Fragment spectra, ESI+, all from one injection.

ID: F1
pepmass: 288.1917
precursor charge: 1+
60.057 <524>
70.066 <294> (C4H8N+)
72.082 <1000> (C4H10N+)
86.097 <621> (C5H12N+)
112.051 <537> (C4H6N3O+ loss of C9H20O3)
128.082 <229> (C5H10N3O+ loss of C8H16O3)
129.102 <337> (C6H13N2O+ loss of C7H13NO3)
143.118 <351> (C7H15N2O+ loss of C6H11NO3)
171.149 <237> (C9H19N2O+ loss of C4H7NO3)
189.123 <221> (C8H17N2O3+ loss of C5H9NO)
END
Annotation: Ion C13H26N3O4+, likely [M+H]+ of C13H25N3O4; structure open. Confidence 0.83. Retention 472 s.
Structure candidates for C13H25N3O4 [M+H]+, most likely first: Gly-Ile-Val, CCC(C)C(NC(=O)CN)C(=O)NC(C(=O)O)C(C)C: 0.06; Val-Gly-Ile, CCC(C)C(NC(=O)CNC(=O)C(N)C(C)C)C(=O)O: 0.06; Gly-Val-Ile, CCC(C)C(NC(=O)C(NC(=O)CN)C(C)C)C(=O)O: 0.06; Val-Ala-Val, CC(NC(=O)C(N)C(C)C)C(=O)NC(C(=O)O)C(C)C: 0.05; other: 0.77

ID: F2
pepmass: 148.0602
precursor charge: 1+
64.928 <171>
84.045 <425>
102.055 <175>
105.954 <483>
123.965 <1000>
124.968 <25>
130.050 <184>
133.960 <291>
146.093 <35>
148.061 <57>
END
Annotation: Ion formula C5H10NO4+; adduct and structure open. Much of the strong signal is not assigned to this ion. Retention 472 s.

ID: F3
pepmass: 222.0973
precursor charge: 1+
60.045 <340> (C2H6NO+ loss of C6H10O5)
97.029 <443> (C5H5O2+ loss of C3H11NO4)
108.045 <395> (C6H6NO+ loss of C2H10O5)
120.081 <1000>
126.055 <427> (C6H8NO2+ loss of C2H8O4)
144.066 <602> (C6H10NO3+ loss of C2H6O3)
180.074 <792>
186.076 <408> (C8H12NO4+ loss of 2 H2O)
202.071 <356>
204.087 <815> (C8H14NO5+ loss of H2O)
END
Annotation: Ion C8H16NO6+, likely [M+H]+ of C8H15NO6; structure open. Confidence 0.94. Retention 475 s.

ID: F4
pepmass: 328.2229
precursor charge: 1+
70.066 <760> (C4H8N+)
72.082 <501> (C4H10N+)
86.097 <611> (C5H12N+)
116.053 <262>
116.071 <1000> (C5H10NO2+)
185.165 <614> (C10H21N2O+ loss of C6H9NO3)
191.040 <236>
215.139 <403> (C10H19N2O3+ loss of C6H11NO)
229.155 <783> (C11H21N2O3+ loss of C5H9NO)
326.168 <312>
END
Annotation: [M+H]+ of C16H29N3O4; a weak lead is Leu-Val-Pro, CC(C)CC(N)C(=O)NC(C(=O)N1CCCC1C(=O)O)C(C)C or something close to it. Confidence 0.51. Retention 475 s.
Structure candidates for C16H29N3O4 [M+H]+, most likely first: Ile-Val-Pro, CCC(C)C(N)C(=O)NC(C(=O)N1CCCC1C(=O)O)C(C)C: 0.14; Leu-Val-Pro, CC(C)CC(N)C(=O)NC(C(=O)N1CCCC1C(=O)O)C(C)C: 0.06; Val-Ile-Pro, CCC(C)C(NC(=O)C(N)C(C)C)C(=O)N1CCCC1C(=O)O: 0.06; other: 0.74

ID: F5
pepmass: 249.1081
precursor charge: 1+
72.082 <71> (C4H10N+ loss of C5H7NO6)
74.061 <289> (C3H8NO+ loss of C6H9NO5)
84.045 <171> (C4H6NO+ loss of C5H11NO5)
102.055 <287> (C4H8NO2+ loss of C5H9NO4)
120.066 <646> (C4H10NO3+ loss of C5H7NO3)
130.050 <167> (C5H8NO3+ loss of C4H9NO3)
134.033 <1000>
186.076 <93> (C8H12NO4+ loss of CH5NO2)
231.097 <78> (C9H15N2O5+ loss of H2O)
232.082 <74> (C9H14NO6+ loss of NH3)
END
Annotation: Tentatively gamma-glutamylthreonine, CC(O)C(NC(=O)CCC(N)C(=O)O)C(=O)O (C9H16N2O6, [M+H]+). Confidence 0.63. Retention 477 s.
Structure candidates for C9H16N2O6 [M+H]+, most likely first: gamma-glutamylthreonine, CC(O)C(NC(=O)CCC(N)C(=O)O)C(=O)O: 0.63; other: 0.37

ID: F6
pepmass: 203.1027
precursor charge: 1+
56.050 <36>
74.061 <1000> (C3H8NO+ loss of C5H7NO3)
76.040 <31>
84.045 <238> (C4H6NO+ loss of C4H9NO3)
86.097 <195> (C5H12N+ loss of C3H3NO4)
130.050 <286> (C5H8NO3+ loss of C3H7NO)
132.102 <42> (C6H14NO2+ loss of C2HNO2)
140.071 <263> (C7H10NO2+ loss of CH5NO2)
186.076 <238> (C8H12NO4+ loss of NH3)
203.103 <53> (precursor)
END
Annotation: Ion C8H15N2O4+, likely [M+H]+ of C8H14N2O4; structure open. Class: Carboxylic acids and derivatives. Confidence 0.86. Retention 477 s.
Structure candidates for C8H14N2O4 [M+H]+, most likely first: 2-amino-5-oxo-5-(2-oxopropylamino)pentanoic acid, CC(=O)CNC(=O)CCC(N)C(=O)O: 0.32; Coprine, NC(CCC(=O)NC1(O)CC1)C(=O)O: 0.09; other: 0.59

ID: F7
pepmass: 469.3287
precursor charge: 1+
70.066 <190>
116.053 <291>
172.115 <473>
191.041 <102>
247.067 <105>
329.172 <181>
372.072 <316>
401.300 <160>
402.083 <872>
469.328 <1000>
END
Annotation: No confident match or formula. Retention 479 s.

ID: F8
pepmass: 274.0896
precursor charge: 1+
70.066 <141> (C4H8N+)
72.082 <175> (C4H10N+)
86.097 <408> (C5H12N+ loss of C4H5NaO7)
143.032 <372> (C4H8NaO4+ loss of C5H9NO3)
154.048 <422> (C5H9NNaO3+ loss of C4H8O4)
157.134 <302>
194.079 <112> (C8H13NNaO3+ loss of CH4O4)
238.068 <134>
256.079 <150> (C9H15NNaO6+ loss of H2O)
274.090 <1000> (precursor)
END
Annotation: [M+Na]+ of C9H17NO7; probably CC(NC(C=O)C(O)C(O)C(O)CO)C(=O)O or a near isomer. Confidence 0.77. Retention 480 s.
Structure candidates for C9H17NO7 [M+Na]+, most likely first: CC(NC(C=O)C(O)C(O)C(O)CO)C(=O)O: 0.33; CC(NC1C(O)OC(CO)C(O)C1O)C(=O)O (in silico): 0.03; other: 0.64

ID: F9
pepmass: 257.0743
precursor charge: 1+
84.081 <157> (C5H10N+ loss of C3H4NNaO6)
120.004 <565>
128.032 <950> (C3H7NNaO3+ loss of C5H7NO3)
152.032 <788> (C5H7NNaO3+ loss of C3H7NO3)
191.040 <1000>
198.974 <133>
212.103 <158>
213.124 <138>
239.064 <141> (C8H12N2NaO5+ loss of H2O)
257.075 <321> (precursor)
END
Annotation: Tentatively NC(CCC(=O)NC(CO)C(=O)O)C(=O)O (C8H14N2O6, [M+Na]+). Class: Carboxylic acids and derivatives. Another ion of the same compound would help confirm this. Confidence 0.70. Retention 481 s.

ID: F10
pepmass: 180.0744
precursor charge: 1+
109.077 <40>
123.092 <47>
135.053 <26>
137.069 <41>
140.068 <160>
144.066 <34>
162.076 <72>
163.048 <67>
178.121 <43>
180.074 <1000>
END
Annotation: Neutral losses: NH3 to 163.048, HNCO to 137.069, CH3NO to 135.053. By mass alone: 109.077 C6H9N2+. Retention 481 s.

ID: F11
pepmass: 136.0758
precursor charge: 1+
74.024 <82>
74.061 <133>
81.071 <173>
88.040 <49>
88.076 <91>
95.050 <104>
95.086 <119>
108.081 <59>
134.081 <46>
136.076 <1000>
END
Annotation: Ion formula C8H10NO+; adduct and structure open. Retention 485 s.

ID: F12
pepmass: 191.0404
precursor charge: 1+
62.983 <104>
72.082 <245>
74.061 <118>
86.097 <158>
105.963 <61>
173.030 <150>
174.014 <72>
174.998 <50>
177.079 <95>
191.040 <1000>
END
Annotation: Neutral losses: NH3 to 174.014, H2O to 173.030. Retention 486 s.

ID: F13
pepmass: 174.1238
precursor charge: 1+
70.066 <97> (C4H8N+ loss of C3H8N2O2)
72.082 <1000> (C4H10N+ loss of C3H6N2O2)
87.045 <75> (C4H7O2+ loss of C3H9N3)
118.087 <188> (C5H12NO2+ loss of C2H4N2)
127.087 <63> (C6H11N2O+ loss of CH5NO)
128.071 <84> (C6H10NO2+ loss of CH6N2)
129.102 <223> (C6H13N2O+ loss of CH3NO)
134.019 <59>
172.108 <59>
174.124 <971> (precursor)
END
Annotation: Ion C7H16N3O2+, likely [M+H]+ of C7H15N3O2; structure open. Confidence 0.76. Retention 488 s.
Structure candidates for C7H15N3O2 [M+H]+, most likely first: CN=C(N)NC(C(=O)O)C(C)C (in silico): 0.05; CN=C(NC)NCCCC(=O)O (in silico): 0.04; NIO, CC(=N)NCCCC(N)C(=O)O: 0.04; other: 0.87

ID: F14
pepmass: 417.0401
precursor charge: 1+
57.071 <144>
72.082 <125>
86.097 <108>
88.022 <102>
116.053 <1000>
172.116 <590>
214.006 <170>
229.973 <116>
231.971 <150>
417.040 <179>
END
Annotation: Ranked ion formulas (unconfirmed): C13H18N2NaO8S2+ 0.14. By mass alone: 86.097 C5H12N+. Retention 488 s.

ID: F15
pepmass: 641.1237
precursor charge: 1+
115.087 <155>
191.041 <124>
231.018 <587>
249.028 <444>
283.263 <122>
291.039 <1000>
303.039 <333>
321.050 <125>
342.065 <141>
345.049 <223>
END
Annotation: By mass alone: 115.087 C5H11N2O+. Retention 489 s.

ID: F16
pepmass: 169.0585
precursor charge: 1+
84.045 <82> (C4H6NO+ loss of CH4NNaO2)
84.960 <72>
124.038 <65> (C4H7NNaO2+ loss of CH3NO)
128.951 <53>
130.050 <191> (C5H8NO3+ loss of H2NNa)
134.060 <45>
151.048 <1000> (C5H8N2NaO2+ loss of H2O)
152.032 <500> (C5H7NNaO3+ loss of NH3)
152.071 <453>
169.059 <321> (precursor)
END
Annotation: Tentatively Glutamine, NC(=O)CCC(N)C(=O)O (C5H10N2O3, [M+Na]+). Class: Carboxylic acids and derivatives. Confidence 0.65. Retention 490 s.
Structure candidates for C5H10N2O3 [M+Na]+, most likely first: Glutamine, NC(=O)CCC(N)C(=O)O: 0.65; other: 0.35

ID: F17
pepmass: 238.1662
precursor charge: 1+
60.057 <206>
76.040 <82>
88.040 <98>
97.029 <86>
179.118 <1000> (C10H15N2O+ loss of CH5N3)
180.122 <99>
202.071 <225>
220.082 <165>
221.140 <179>
238.166 <764> (precursor)
END
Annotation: Best ion formula, uncertain: C11H20N5O+. This spectrum alone may not be enough to confirm it. Confidence 0.83. Retention 491 s.
Structure candidates for C11H19N5O [M+H]+, most likely first: Argvalin, CC(C)c1ncc(CCCN=C(N)N)[nH]c1=O: 0.39; other: 0.61

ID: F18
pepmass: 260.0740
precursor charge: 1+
72.082 <146> (C4H10N+ loss of C4H5NaO7)
84.081 <280> (C5H10N+ loss of C3H5NaO7)
86.097 <323> (C5H12N+ loss of C3H3NaO7)
132.102 <140> (C6H14NO2+ loss of C2HNaO5)
140.068 <1000> (C5H11NNaO2+ loss of C3H4O5)
141.072 <846>
143.118 <312>
191.040 <271>
213.124 <320>
260.074 <352> (precursor)
END
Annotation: Ion C8H15NNaO7+, likely [M+Na]+ of C8H15NO7; structure open. Another ion of the same compound would help confirm this. Confidence 0.73. Retention 492 s.

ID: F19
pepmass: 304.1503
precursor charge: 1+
72.082 <646> (C4H10N+)
86.097 <1000> (C5H12N+)
118.087 <427> (C5H12NO2+ loss of C7H10N2O4)
128.071 <173> (C6H10NO2+ loss of C6H12N2O4)
129.102 <271> (C6H13N2O+ loss of C6H9NO5)
143.118 <260> (C7H15N2O+ loss of C5H7NO5)
157.134 <872> (C8H17N2O+ loss of C4H5NO5)
171.149 <253> (C9H19N2O+ loss of C3H3NO5)
173.092 <794> (C7H13N2O3+ loss of C5H9NO3)
235.067 <194>
END
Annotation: Ion C12H22N3O6+, likely [M+H]+ of C12H21N3O6; structure open. Confidence 0.71. Retention 494 s.

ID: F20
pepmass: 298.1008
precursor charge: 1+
123.053 <103> (C4H8N2NaO+ loss of C6H9NO5)
140.068 <78> (C5H11NNaO2+ loss of C5H6N2O4)
151.048 <971> (C5H8N2NaO2+ loss of C5H9NO4)
152.032 <926> (C5H7NNaO3+ loss of C5H10N2O3)
169.059 <1000> (C5H10N2NaO3+ loss of C5H7NO3)
253.080 <354> (C9H14N2NaO5+ loss of CH3NO)
263.064 <177>
280.091 <295> (C10H15N3NaO5+ loss of H2O)
281.074 <266>
298.101 <446> (precursor)
END
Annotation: Likely gamma-Glutamylglutamine, NC(=O)CCC(NC(=O)CCC(N)C(=O)O)C(=O)O (C10H17N3O6, [M+Na]+). Confidence 0.85. Retention 495 s.
Structure candidates for C10H17N3O6 [M+Na]+, most likely first: gamma-Glutamylglutamine, NC(=O)CCC(NC(=O)CCC(N)C(=O)O)C(=O)O: 0.85; other: 0.15

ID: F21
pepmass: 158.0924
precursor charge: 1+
70.066 <54> (C4H8N+ loss of C2H4N2O2)
83.061 <15> (C4H7N2+ loss of C2H5NO2)
84.045 <15> (C4H6NO+ loss of C2H6N2O)
90.977 <244>
112.087 <193> (C5H10N3+ loss of CH2O2)
113.071 <177> (C5H9N2O+ loss of CH3NO)
117.066 <15> (C4H9N2O2+ loss of C2H3N)
141.066 <23> (C6H9N2O2+ loss of NH3)
156.043 <24>
158.093 <1000> (precursor)
END
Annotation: Ion formula C6H12N3O2+; adduct and structure open. Confidence 0.99. Retention 496 s.

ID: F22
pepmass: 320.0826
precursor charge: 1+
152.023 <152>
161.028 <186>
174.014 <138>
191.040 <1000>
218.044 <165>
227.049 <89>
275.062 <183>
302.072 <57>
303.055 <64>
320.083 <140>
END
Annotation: Ranked ion formulas (unconfirmed): C11H19N3O4PS+ 0.12. Neutral losses: CH3NO to 275.062, C5H7NO3 to 191.040. Retention 497 s.

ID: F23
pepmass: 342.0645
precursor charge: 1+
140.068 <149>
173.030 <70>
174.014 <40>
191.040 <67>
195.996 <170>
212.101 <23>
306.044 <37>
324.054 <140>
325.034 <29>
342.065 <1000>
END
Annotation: Neutral losses: H2O to 324.054, 2 H2O to 306.044. Retention 498 s.

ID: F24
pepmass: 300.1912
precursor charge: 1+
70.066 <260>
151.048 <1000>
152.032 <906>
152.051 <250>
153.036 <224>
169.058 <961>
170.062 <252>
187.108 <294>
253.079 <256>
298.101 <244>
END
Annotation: Not annotated. Retention 500 s.

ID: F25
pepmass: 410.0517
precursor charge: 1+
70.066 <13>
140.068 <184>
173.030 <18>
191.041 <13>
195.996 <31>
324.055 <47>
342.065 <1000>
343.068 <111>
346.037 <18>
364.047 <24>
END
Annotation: Ranked ion formulas (unconfirmed): C15H17NNaO9S+ 0.30. Retention 500 s.

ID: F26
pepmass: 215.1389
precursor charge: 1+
70.066 <143> (C4H8N+ loss of C6H11NO3)
72.082 <490> (C4H10N+ loss of C6H9NO3)
80.949 <35>
99.092 <232> (C5H11N2+ loss of C5H8O3)
116.071 <1000> (C5H10NO2+ loss of C5H9NO)
117.075 <51>
118.087 <866> (C5H12NO2+ loss of C5H7NO)
140.068 <159>
198.974 <54>
215.139 <209> (precursor)
END
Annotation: [M+H]+ of C10H18N2O3; probably Valylproline, CC(C)C(N)C(=O)N1CCCC1C(=O)O or a near isomer. Class: Carboxylic acids and derivatives. Confidence 0.70. Retention 501 s.
Structure candidates for C10H18N2O3 [M+H]+, most likely first: Valylproline, CC(C)C(N)C(=O)N1CCCC1C(=O)O: 0.70; other: 0.30

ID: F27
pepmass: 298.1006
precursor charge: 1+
123.053 <117> (C4H8N2NaO+ loss of C6H9NO5)
151.048 <1000> (C5H8N2NaO2+ loss of C5H9NO4)
152.032 <938> (C5H7NNaO3+ loss of C5H10N2O3)
169.059 <992> (C5H10N2NaO3+ loss of C5H7NO3)
253.080 <281> (C9H14N2NaO5+ loss of CH3NO)
262.081 <63>
263.063 <204>
280.090 <263> (C10H15N3NaO5+ loss of H2O)
281.073 <282>
298.101 <395> (precursor)
END
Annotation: Likely gamma-Glutamylglutamine, NC(=O)CCC(NC(=O)CCC(N)C(=O)O)C(=O)O (C10H17N3O6, [M+Na]+). Class: Carboxylic acids and derivatives. Confidence 0.85. Retention 506 s.
Structure candidates for C10H17N3O6 [M+Na]+, most likely first: gamma-Glutamylglutamine, NC(=O)CCC(NC(=O)CCC(N)C(=O)O)C(=O)O: 0.85; other: 0.15

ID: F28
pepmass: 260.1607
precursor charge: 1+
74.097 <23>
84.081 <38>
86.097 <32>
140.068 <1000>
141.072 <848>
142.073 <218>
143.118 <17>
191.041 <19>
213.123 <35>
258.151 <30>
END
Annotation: Ion formula C11H22N3O4+; adduct and structure open. A better scan would help confirm this. Much of the strong signal is not assigned to this ion. Retention 507 s.

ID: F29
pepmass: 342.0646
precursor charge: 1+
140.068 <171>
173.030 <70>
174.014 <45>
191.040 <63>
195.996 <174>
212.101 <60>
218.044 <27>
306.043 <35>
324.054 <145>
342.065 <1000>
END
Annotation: Neutral losses: H2O to 324.054, 2 H2O to 306.043. Retention 509 s.

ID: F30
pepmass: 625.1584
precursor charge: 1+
70.066 <41>
115.087 <122>
140.068 <82>
257.147 <83>
287.074 <321> (C10H16NaO8+)
288.077 <32>
419.116 <1000> (C15H24NaO12+)
420.119 <155>
437.127 <146> (C15H26NaO13+ loss of C7H8O6)
625.160 <74> (precursor)
END
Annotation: Ion C22H34NaO19+, likely [M+Na]+ of C22H34O19; structure open. Confidence 0.79. Retention 509 s.
Structure candidates for C22H34O19 [M+Na]+, most likely first: Ribocitrin, O=C(O)CCC(CC(=O)O)(OC1OC(CO)C(OC2OC(CO)C(O)C2OC2OC(CO)C(O)C2O)C1O)C(=O)O: 0.46; O=C(O)CCC(CC(=O)O)(OC1OC(CO)C(OC2OC(CO)C(O)C2O)C1OC1OC(CO)C(O)C1O)C(=O)O: 0.18; other: 0.36

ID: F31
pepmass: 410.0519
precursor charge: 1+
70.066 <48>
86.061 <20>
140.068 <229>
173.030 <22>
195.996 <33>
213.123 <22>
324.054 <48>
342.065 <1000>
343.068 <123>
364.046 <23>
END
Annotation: Ranked ion formulas (unconfirmed): C15H17NNaO9S+ 0.33. Retention 511 s.

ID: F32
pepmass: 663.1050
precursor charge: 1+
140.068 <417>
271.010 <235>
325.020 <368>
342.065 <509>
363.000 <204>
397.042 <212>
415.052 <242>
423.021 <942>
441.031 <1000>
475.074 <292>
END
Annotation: Unassigned. Retention 514 s.

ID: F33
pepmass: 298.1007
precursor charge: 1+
123.053 <130> (C4H8N2NaO+ loss of C6H9NO5)
151.048 <967> (C5H8N2NaO2+ loss of C5H9NO4)
152.032 <891> (C5H7NNaO3+ loss of C5H10N2O3)
169.058 <1000> (C5H10N2NaO3+ loss of C5H7NO3)
211.015 <171>
253.080 <318> (C9H14N2NaO5+ loss of CH3NO)
263.064 <195>
280.090 <284> (C10H15N3NaO5+ loss of H2O)
281.074 <285>
298.102 <434> (precursor)
END
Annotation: Likely gamma-Glutamylglutamine, NC(=O)CCC(NC(=O)CCC(N)C(=O)O)C(=O)O (C10H17N3O6, [M+Na]+). Class: Carboxylic acids and derivatives. Confidence 0.84. Retention 517 s.
Structure candidates for C10H17N3O6 [M+Na]+, most likely first: gamma-Glutamylglutamine, NC(=O)CCC(NC(=O)CCC(N)C(=O)O)C(=O)O: 0.84; other: 0.16

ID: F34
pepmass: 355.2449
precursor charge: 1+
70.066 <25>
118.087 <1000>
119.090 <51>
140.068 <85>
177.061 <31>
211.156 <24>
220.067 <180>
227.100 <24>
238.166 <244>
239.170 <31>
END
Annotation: By mass alone: 118.087 C5H12NO2+. Retention 519 s.

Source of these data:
Organism: Streptomyces nojiriensis
Mass spectrometer: Q Exactive HF
Study design: Culture extracts of Streptomyces nojiriensis JCM 3382 were profiled by LC-MS/MS and GNPS molecular networking to detect secondary metabolites such as nojirimycin, tambromycins, setomimycin and linearmycins. The three runs are replicate extracts of one strain with no comparison groups.
Sample: genome: CP071139; genotype: wild type; material: culture extract; strain: JCM 3382
Data set: LC-MS/MS analaysis of Streptomyces nojiriensis JCM 3382 for secondary metabolite screening
Keywords: Streptomyces nojiriensis JCM 3382, antibiotics, nojirimycin, biosynthetic gene cluster, secondary metabolism, comparative genomics
